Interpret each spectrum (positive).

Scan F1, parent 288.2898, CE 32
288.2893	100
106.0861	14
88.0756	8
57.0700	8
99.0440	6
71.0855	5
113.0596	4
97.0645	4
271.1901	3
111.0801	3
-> Ion formula probably C17H38NO2+. The spectrum may be mixed. RT 136 s.
Assigned peaks: 57.0700 C4H9+ | 71.0855 C5H11+ | 88.0756 C4H10NO+ | 97.0645 C6H9O+ | 106.0861 C4H12NO2+ | 111.0801 C7H11O+ | 288.2893 precursor
Chance of each structure for C17H34O2 [M+NH4]+: Methyl hexadecanoate, CCCCCCCCCCCCCCCC(=O)OC, p=0.30 | FA 17:0, CCCCCCCCCCCCCCCCC(=O)O, p=0.08 | none of these, p=0.62

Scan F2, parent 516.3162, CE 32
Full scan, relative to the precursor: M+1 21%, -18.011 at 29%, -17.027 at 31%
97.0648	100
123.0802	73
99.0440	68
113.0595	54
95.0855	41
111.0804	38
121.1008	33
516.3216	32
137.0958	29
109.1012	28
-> Ion formula probably C26H46NO9+. RT 136 s.
Assigned peaks: 95.0855 C7H11+ | 97.0648 C6H9O+ | 99.0440 C5H7O2+ | 109.1012 C8H13+ | 111.0804 C7H11O+ | 113.0595 C6H9O2+ | 137.0958 C9H13O+ | 516.3216 precursor
Chance of each structure for C26H42O9 [M+NH4]+: Pseudomonic acid D, CC(=CC(=O)OCCCCC=CCCC(=O)O)CC1OCC(CC2OC2C(C)C(C)O)C(O)C1O, p=0.38 | none of these, p=0.62

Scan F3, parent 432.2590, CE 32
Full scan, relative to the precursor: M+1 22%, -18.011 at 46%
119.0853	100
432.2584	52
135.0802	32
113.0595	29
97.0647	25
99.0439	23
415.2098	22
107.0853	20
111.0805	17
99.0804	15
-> Ion formula probably C21H38NO8+. This scan alone may not settle the call. RT 137 s.
Assigned peaks: 97.0647 C6H9O+ | 99.0439 C5H7O2+ | 99.0804 C6H11O+ | 107.0853 C8H11+ | 111.0805 C7H11O+ | 113.0595 C6H9O2+ | 119.0853 C9H11+ | 135.0802 C9H11O+ | 432.2584 precursor

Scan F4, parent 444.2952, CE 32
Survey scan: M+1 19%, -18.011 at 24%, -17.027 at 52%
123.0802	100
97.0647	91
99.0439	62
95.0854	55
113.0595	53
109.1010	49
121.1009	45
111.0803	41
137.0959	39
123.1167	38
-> Ion C23H42NO7+, likely [M+NH4]+ of C23H38O7; structure open. RT 137 s.
Assigned peaks: 95.0854 C7H11+ | 97.0647 C6H9O+ | 99.0439 C5H7O2+ | 109.1010 C8H13+ | 111.0803 C7H11O+ | 113.0595 C6H9O2+ | 137.0959 C9H13O+

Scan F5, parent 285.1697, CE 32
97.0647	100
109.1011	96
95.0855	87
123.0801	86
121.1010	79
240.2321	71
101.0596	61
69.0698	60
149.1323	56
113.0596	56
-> Ion C15H25O5+, likely [M+H]+ of C15H24O5; structure open. The spectrum may be mixed. RT 137 s.
Assigned peaks: 69.0698 C5H9+ | 95.0855 C7H11+ | 97.0647 C6H9O+ | 101.0596 C5H9O2+ | 109.1011 C8H13+ | 113.0596 C6H9O2+ | 149.1323 C11H17+
Chance of each structure for C15H24O5 [M+H]+: Dihydroartemisinin, CC1CCC2C(C)C(O)OC3OC4(C)CCC1C32OO4, p=0.21 | CC1CCC2C(C)CCC3C(C)C(=O)OC(O1)C23OO, p=0.13 | CC1CCC2C(C)C(O)OC3OCC4(C)CC1C32OO4, p=0.08 | CC1C(O)OC2OC3(C)CCC4(C)CCCC1C24OO3, p=0.05 | CC1CCC2C(C)(O)COC3OC4(C)CCC1C32OO4, p=0.04 | none of these, p=0.49

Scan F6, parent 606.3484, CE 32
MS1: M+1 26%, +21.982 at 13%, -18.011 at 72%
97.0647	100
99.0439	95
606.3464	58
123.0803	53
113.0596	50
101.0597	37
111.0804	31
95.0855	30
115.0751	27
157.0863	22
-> Ion formula probably C29H52NO12+. RT 138 s.
Assigned peaks: 95.0855 C7H11+ | 97.0647 C6H9O+ | 99.0439 C5H7O2+ | 101.0597 C5H9O2+ | 111.0804 C7H11O+ | 113.0596 C6H9O2+ | 115.0751 C6H11O2+ | 157.0863 C8H13O3+ | 606.3464 precursor

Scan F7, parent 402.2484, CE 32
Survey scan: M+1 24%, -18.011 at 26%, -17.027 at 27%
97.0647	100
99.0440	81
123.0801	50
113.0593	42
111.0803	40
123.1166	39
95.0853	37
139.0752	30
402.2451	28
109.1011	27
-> Ion formula probably C20H36NO7+. RT 138 s.
Assigned peaks: 95.0853 C7H11+ | 97.0647 C6H9O+ | 99.0440 C5H7O2+ | 109.1011 C8H13+ | 111.0803 C7H11O+ | 113.0593 C6H9O2+ | 139.0752 C8H11O2+ | 402.2451 precursor

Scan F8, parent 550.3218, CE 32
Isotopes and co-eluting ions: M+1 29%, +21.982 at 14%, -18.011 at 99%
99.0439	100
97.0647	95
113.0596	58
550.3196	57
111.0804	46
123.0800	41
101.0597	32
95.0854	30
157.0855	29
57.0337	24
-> Low-mass fragments fit 95.0854 C7H11+, 57.0337 C3H5O+. Ranked ion formulas (unconfirmed): C26H48NO11+ 0.47. RT 139 s.

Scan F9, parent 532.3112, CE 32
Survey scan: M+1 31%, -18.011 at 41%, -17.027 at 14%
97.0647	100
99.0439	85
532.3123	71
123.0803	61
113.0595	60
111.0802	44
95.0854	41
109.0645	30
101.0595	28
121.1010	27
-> Ranked ion formulas (unconfirmed): C26H46NO10+ 0.59. Under C26H46NO10+: fragment formulas: 113.0595 C6H9O2+, 111.0802 C7H11O+, 109.0645 C7H9O+, 101.0595 C5H9O2+, 99.0439 C5H7O2+, 97.0647 C6H9O+, 95.0854 C7H11+. RT 139 s.

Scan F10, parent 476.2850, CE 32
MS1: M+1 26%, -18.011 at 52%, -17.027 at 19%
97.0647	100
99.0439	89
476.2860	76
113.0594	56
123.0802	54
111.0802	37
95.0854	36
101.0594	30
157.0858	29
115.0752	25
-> Ion formula probably C23H42NO9+. RT 140 s.
Assigned peaks: 95.0854 C7H11+ | 97.0647 C6H9O+ | 99.0439 C5H7O2+ | 101.0594 C5H9O2+ | 111.0802 C7H11O+ | 113.0594 C6H9O2+ | 115.0752 C6H11O2+ | 157.0858 C8H13O3+ | 476.2860 precursor

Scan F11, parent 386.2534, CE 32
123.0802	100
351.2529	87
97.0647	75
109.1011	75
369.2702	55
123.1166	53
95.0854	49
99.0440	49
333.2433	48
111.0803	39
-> Ion formula probably C20H36NO6+. This ion alone may not settle the call. The spectrum may be mixed. RT 140 s.
Assigned peaks: 95.0854 C7H11+ | 97.0647 C6H9O+ | 99.0440 C5H7O2+ | 109.1011 C8H13+ | 111.0803 C7H11O+

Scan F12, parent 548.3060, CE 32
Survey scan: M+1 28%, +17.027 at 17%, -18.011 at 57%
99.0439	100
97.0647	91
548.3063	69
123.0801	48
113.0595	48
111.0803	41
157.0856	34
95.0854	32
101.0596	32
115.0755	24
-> Low-mass fragments fit 95.0854 C7H11+. Ranked ion formulas (unconfirmed): C26H46NO11+ 0.43. RT 140 s.

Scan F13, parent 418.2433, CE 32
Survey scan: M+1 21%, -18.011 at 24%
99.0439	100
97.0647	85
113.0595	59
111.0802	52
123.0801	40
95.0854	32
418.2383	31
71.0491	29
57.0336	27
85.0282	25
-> Ion formula probably C20H36NO8+. RT 142 s.
Assigned peaks: 57.0336 C3H5O+ | 71.0491 C4H7O+ | 85.0282 C4H5O2+ | 95.0854 C7H11+ | 97.0647 C6H9O+ | 99.0439 C5H7O2+ | 111.0802 C7H11O+ | 113.0595 C6H9O2+ | 418.2383 precursor

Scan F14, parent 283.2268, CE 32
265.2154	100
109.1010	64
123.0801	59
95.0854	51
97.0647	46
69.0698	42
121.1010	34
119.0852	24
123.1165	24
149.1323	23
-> Ion C17H31O3+, likely [M+H]+ of C17H30O3; structure open. The spectrum may be mixed. RT 142 s.
Assigned peaks: 69.0698 C5H9+ | 95.0854 C7H11+ | 97.0647 C6H9O+ | 109.1010 C8H13+ | 119.0852 C9H11+ | 149.1323 C11H17+ | 265.2154 C17H29O2+ (H2O lost)

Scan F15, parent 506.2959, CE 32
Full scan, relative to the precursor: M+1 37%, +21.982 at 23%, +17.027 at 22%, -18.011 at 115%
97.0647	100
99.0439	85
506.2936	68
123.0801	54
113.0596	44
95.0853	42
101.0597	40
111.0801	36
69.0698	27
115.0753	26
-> Ion formula probably C24H44NO10+. This ion alone may not settle the call. RT 143 s.
Assigned peaks: 69.0698 C5H9+ | 95.0853 C7H11+ | 97.0647 C6H9O+ | 99.0439 C5H7O2+ | 101.0597 C5H9O2+ | 111.0801 C7H11O+ | 113.0596 C6H9O2+ | 115.0753 C6H11O2+ | 506.2936 precursor

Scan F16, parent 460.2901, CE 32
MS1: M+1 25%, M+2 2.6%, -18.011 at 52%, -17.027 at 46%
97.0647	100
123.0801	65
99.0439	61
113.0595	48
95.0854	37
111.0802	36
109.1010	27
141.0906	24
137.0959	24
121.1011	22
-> Ion C23H42NO8+, likely [M+NH4]+ of C23H38O8; structure open. RT 143 s.
Assigned peaks: 95.0854 C7H11+ | 97.0647 C6H9O+ | 99.0439 C5H7O2+ | 109.1010 C8H13+ | 111.0802 C7H11O+ | 113.0595 C6H9O2+ | 137.0959 C9H13O+ | 141.0906 C8H13O2+

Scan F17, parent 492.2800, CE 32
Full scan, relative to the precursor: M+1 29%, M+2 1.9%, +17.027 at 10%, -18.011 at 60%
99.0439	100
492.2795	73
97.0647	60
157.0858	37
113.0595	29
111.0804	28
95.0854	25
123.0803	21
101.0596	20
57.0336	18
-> Composition C23H42NO10+; not identified further. This scan alone may not settle the call. RT 144 s.
Assigned peaks: 57.0336 C3H5O+ | 95.0854 C7H11+ | 97.0647 C6H9O+ | 99.0439 C5H7O2+ | 101.0596 C5H9O2+ | 111.0804 C7H11O+ | 113.0595 C6H9O2+ | 157.0858 C8H13O3+ | 492.2795 precursor

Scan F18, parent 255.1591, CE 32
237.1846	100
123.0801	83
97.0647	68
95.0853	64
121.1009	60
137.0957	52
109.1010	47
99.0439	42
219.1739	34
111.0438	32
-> Composition C14H23O4+; not identified further. The spectrum may be mixed. RT 145 s.
Assigned peaks: 95.0853 C7H11+ | 97.0647 C6H9O+ | 99.0439 C5H7O2+ | 109.1010 C8H13+ | 111.0438 C6H7O2+ | 137.0957 C9H13O+

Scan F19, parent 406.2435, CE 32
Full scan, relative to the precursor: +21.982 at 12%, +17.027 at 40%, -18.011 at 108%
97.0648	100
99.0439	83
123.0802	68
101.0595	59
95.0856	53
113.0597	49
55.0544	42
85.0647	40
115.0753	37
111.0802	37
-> Ranked ion formulas (unconfirmed): C19H36NO8+ 0.84. Top candidate: [M+NH4]+ of C19H32O8. Under C19H36NO8+: assigned ions: 115.0753 C6H11O2+, 113.0597 C6H9O2+, 111.0802 C7H11O+, 101.0595 C5H9O2+, 99.0439 C5H7O2+, 97.0648 C6H9O+, 95.0856 C7H11+, 85.0647 C5H9O+, 55.0544 C4H7+. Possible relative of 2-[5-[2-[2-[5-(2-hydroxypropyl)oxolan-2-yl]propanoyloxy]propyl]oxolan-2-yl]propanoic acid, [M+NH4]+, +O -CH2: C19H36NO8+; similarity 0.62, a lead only. RT 145 s.

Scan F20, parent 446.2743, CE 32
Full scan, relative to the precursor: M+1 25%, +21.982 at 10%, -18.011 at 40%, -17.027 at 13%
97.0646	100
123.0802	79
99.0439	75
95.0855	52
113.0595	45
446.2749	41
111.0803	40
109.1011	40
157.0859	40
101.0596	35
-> Ion C22H40NO8+, likely [M+NH4]+ of C22H36O8; structure open. RT 146 s.
Assigned peaks: 95.0855 C7H11+ | 97.0646 C6H9O+ | 99.0439 C5H7O2+ | 101.0596 C5H9O2+ | 109.1011 C8H13+ | 111.0803 C7H11O+ | 113.0595 C6H9O2+ | 157.0859 C8H13O3+ | 446.2749 precursor

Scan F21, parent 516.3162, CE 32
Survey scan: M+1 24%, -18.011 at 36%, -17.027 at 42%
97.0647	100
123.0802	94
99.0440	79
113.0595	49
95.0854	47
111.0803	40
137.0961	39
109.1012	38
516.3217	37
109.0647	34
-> Ion formula probably C26H46NO9+. RT 146 s.
Assigned peaks: 95.0854 C7H11+ | 97.0647 C6H9O+ | 99.0440 C5H7O2+ | 109.0647 C7H9O+ | 109.1012 C8H13+ | 111.0803 C7H11O+ | 113.0595 C6H9O2+ | 137.0961 C9H13O+ | 516.3217 precursor
Chance of each structure for C26H42O9 [M+NH4]+: Pseudomonic acid D, CC(=CC(=O)OCCCCC=CCCC(=O)O)CC1OCC(CC2OC2C(C)C(C)O)C(O)C1O, p=0.38 | none of these, p=0.62

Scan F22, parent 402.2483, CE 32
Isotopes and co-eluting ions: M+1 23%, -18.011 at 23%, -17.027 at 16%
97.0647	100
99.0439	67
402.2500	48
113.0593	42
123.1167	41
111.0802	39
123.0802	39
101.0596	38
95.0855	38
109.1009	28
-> Ion formula probably C20H36NO7+. RT 146 s.
Assigned peaks: 95.0855 C7H11+ | 97.0647 C6H9O+ | 99.0439 C5H7O2+ | 101.0596 C5H9O2+ | 109.1009 C8H13+ | 111.0802 C7H11O+ | 113.0593 C6H9O2+ | 402.2500 precursor

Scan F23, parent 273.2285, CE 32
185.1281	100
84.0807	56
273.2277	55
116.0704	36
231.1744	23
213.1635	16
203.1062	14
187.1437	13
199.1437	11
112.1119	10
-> Ion C13H29N4O2+, likely [M+H]+ of C13H28N4O2; structure open. The spectrum may be mixed. RT 147 s.
Assigned peaks: 84.0807 C5H10N+ | 112.1119 C7H14N+ | 116.0704 C5H10NO2+ | 185.1281 C9H17N2O2+ (C4H12N2 lost) | 187.1437 C9H19N2O2+ (C4H10N2 lost) | 199.1437 C10H19N2O2+ (C3H10N2 lost) | 273.2277 precursor

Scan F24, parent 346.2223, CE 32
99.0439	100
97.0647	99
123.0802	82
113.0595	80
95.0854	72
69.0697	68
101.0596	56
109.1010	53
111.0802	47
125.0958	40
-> Ion C17H32NO6+, likely [M+NH4]+ of C17H28O6; structure open. The spectrum may be mixed. RT 148 s.
Assigned peaks: 69.0697 C5H9+ | 95.0854 C7H11+ | 97.0647 C6H9O+ | 99.0439 C5H7O2+ | 101.0596 C5H9O2+ | 109.1010 C8H13+ | 111.0802 C7H11O+ | 113.0595 C6H9O2+ | 125.0958 C8H13O+

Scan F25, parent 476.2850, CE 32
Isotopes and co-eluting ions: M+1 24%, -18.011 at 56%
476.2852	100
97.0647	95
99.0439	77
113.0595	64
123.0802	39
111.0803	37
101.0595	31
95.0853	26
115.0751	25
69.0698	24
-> Ion formula probably C23H42NO9+. RT 148 s.
Assigned peaks: 69.0698 C5H9+ | 95.0853 C7H11+ | 97.0647 C6H9O+ | 99.0439 C5H7O2+ | 101.0595 C5H9O2+ | 111.0803 C7H11O+ | 113.0595 C6H9O2+ | 115.0751 C6H11O2+ | 476.2852 precursor

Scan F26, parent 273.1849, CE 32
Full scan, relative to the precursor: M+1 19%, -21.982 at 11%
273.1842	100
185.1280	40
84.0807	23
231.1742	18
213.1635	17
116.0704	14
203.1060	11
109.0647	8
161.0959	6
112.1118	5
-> Losses from the precursor: C2H2O to 231.1742, C2H4O2 to 213.1635. Low-mass fragments fit 112.1118 C7H14N+, 84.0807 C5H10N+. Commonly read as 84.0807 (lysine or pipecolate immonium), though other structures fit. RT 148 s.

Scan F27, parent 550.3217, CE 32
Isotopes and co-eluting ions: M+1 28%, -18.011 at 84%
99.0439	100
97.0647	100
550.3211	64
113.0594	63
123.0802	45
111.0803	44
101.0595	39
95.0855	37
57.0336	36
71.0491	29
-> Ranked ion formulas (unconfirmed): C26H48NO11+ 0.70. Under C26H48NO11+: peaks explained: 113.0594 C6H9O2+, 111.0803 C7H11O+, 101.0595 C5H9O2+, 99.0439 C5H7O2+, 97.0647 C6H9O+, 95.0855 C7H11+, 71.0491 C4H7O+, 57.0336 C3H5O+. RT 149 s.

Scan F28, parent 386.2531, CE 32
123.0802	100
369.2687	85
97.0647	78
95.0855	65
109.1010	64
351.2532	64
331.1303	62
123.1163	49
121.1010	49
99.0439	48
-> Ion formula probably C20H36NO6+. This ion alone may not settle the call. The spectrum may be mixed. RT 149 s.
Assigned peaks: 95.0855 C7H11+ | 97.0647 C6H9O+ | 99.0439 C5H7O2+ | 109.1010 C8H13+

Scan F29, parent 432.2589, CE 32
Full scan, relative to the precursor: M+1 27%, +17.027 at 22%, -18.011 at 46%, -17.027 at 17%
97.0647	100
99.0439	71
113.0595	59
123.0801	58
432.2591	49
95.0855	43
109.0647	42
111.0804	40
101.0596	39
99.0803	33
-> Ion C21H38NO8+, likely [M+NH4]+ of C21H34O8; structure open. RT 149 s.
Assigned peaks: 95.0855 C7H11+ | 97.0647 C6H9O+ | 99.0439 C5H7O2+ | 99.0803 C6H11O+ | 101.0596 C5H9O2+ | 109.0647 C7H9O+ | 111.0804 C7H11O+ | 113.0595 C6H9O2+ | 432.2591 precursor

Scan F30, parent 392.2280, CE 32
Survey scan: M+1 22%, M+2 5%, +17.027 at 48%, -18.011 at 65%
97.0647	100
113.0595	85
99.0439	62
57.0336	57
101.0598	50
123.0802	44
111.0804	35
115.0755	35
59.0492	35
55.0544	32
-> Ranked ion formulas (unconfirmed): C18H34NO8+ 0.73; C22H34NO3S+ 0.15. Under C18H34NO8+: main product ions: 115.0755 C6H11O2+, 113.0595 C6H9O2+, 111.0804 C7H11O+, 101.0598 C5H9O2+, 99.0439 C5H7O2+, 97.0647 C6H9O+, 59.0492 C3H7O+, 57.0336 C3H5O+, 55.0544 C4H7+. RT 149 s.

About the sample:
Organism: Mus musculus
Instrument: Thermo Q Exactive HF hybrid Orbitrap
Material: liver
Medium: standard chow diet
Study: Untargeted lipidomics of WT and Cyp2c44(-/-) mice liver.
